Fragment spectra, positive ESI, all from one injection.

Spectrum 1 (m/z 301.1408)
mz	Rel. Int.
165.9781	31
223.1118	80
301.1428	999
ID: Ion C16H22NaO4+, likely [M+Na]+ of C16H22O4; structure open. (p = 0.72). tR 391 s.
Peak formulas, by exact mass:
m/z 301.1428 precursor
m/z 223.1118 C16H15O+ (loss of H7NaO3)
Candidates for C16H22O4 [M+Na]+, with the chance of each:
Dibutyl phthalate, CCCCOC(=O)c1ccccc1C(=O)OCCCC: 0.18
none of these: 0.82

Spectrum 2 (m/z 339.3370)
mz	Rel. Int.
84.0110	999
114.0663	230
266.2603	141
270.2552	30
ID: The ion is C21H43N2O+. This scan alone may not settle the call. Some main peaks are unassigned, so the spectrum may be mixed. tR 401 s.

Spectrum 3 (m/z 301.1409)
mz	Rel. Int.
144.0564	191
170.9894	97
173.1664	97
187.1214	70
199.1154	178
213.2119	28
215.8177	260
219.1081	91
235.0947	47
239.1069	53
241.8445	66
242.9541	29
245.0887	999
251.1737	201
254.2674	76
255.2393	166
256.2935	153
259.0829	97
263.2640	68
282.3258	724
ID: The ion is C16H22NaO4+. This ion alone may not settle the call. Some main peaks are unassigned, so the spectrum may be mixed. tR 365 s.

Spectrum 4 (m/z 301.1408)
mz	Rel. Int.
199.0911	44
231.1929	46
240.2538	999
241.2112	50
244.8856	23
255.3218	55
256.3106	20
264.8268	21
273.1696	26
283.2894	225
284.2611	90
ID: The ion is C16H22NaO4+. This ion alone may not settle the call. Some main peaks are unassigned, so the spectrum may be mixed. tR 318 s.

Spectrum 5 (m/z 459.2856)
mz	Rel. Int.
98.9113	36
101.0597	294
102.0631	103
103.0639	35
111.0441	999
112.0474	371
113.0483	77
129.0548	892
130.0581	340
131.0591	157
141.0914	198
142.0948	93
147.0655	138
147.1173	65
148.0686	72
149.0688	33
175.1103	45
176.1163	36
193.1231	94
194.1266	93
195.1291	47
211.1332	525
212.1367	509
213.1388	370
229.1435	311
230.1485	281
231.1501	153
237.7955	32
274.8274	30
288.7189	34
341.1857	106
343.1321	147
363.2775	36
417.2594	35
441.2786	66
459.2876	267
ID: Small ions: 147.1173 C11H15+, 147.0655 C6H11O4+, 141.0914 C8H13O2+, 129.0548 C6H9O3+, 111.0441 C6H7O2+, 101.0597 C5H9O2+. Formula candidates: C26H39N2O5+ 0.37. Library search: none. tR 299 s.

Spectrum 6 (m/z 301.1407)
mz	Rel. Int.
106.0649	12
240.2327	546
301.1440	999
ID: The ion is C16H22NaO4+. This ion alone may not settle the call. tR 307 s.

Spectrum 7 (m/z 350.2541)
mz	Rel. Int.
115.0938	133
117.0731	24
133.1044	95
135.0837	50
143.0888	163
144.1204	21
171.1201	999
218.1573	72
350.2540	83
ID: Formula candidates: C18H40NOS2+ 0.39. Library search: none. tR 320 s.

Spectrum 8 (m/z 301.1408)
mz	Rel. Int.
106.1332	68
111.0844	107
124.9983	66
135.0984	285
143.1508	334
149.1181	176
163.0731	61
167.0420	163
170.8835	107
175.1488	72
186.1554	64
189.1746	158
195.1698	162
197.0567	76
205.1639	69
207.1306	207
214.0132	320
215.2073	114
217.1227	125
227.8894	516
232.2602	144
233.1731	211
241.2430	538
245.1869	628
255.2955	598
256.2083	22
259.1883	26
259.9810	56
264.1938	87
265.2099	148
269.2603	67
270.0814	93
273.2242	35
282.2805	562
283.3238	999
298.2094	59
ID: The ion is C16H22NaO4+. This ion alone may not settle the call. Some main peaks are unassigned, so the spectrum may be mixed. tR 356 s.

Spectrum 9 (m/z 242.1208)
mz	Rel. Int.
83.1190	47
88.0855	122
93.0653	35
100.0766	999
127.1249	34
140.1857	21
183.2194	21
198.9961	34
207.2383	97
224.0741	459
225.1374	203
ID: Ion C12H20NO2S+, likely [M+H]+ of C12H19NO2S; structure open. (p = 0.71). tR 282 s.
Peak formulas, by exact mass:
m/z 100.0766 C5H10NO+ (loss of C7H10OS)

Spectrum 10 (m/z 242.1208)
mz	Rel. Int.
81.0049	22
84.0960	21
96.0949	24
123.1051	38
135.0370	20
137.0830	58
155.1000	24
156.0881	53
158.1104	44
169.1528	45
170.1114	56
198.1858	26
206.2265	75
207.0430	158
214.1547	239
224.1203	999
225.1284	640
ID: Tentative composition C12H20NO2S+. This scan alone may not settle the call. Some main peaks are unassigned, so the spectrum may be mixed. tR 345 s.

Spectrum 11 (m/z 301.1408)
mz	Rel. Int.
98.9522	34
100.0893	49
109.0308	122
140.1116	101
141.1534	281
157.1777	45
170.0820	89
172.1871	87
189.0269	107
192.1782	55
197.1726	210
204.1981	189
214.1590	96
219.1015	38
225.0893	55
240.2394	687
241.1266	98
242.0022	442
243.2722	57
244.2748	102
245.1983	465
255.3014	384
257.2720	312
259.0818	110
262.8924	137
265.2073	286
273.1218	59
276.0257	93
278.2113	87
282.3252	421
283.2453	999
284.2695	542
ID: The ion is C16H22NaO4+. This ion alone may not settle the call. Some main peaks are unassigned, so the spectrum may be mixed. tR 347 s.

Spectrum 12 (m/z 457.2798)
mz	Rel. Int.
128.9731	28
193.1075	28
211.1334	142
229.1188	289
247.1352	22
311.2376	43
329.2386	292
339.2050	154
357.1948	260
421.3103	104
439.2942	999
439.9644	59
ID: Tentative composition C24H41O8+. This scan alone may not settle the call. Some main peaks are unassigned, so the spectrum may be mixed. tR 294 s.

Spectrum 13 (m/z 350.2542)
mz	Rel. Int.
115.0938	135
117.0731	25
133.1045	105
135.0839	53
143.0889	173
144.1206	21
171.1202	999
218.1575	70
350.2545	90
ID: Formula candidates: C18H40NOS2+ 0.14. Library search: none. tR 413 s.

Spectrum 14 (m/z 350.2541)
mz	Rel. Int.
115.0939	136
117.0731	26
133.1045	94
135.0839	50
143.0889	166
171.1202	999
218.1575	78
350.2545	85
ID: Formula candidates: C18H40NOS2+ 0.18. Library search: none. tR 366 s.

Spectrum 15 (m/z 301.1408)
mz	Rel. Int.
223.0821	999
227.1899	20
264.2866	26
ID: Tentative composition C16H22NaO4+. This scan alone may not settle the call. Some main peaks are unassigned, so the spectrum may be mixed. tR 391 s.

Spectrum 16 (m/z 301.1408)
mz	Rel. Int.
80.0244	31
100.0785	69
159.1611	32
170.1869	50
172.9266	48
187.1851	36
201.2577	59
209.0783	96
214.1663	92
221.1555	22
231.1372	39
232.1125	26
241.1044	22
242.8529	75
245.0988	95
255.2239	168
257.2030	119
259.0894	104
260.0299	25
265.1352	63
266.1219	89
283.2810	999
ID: The ion is C16H22NaO4+. This ion alone may not settle the call. Some main peaks are unassigned, so the spectrum may be mixed. tR 337 s.

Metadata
Organism: Homo sapiens
Mass spectrometer: LTQ Orbitrap Velos
Material: cultured cells (lipid extract)
Method: positive ion mode lipidomics, LC-MS/MS
Strain: HEK293T cell line
Genotype: ZIKV NS4B expression
Dataset: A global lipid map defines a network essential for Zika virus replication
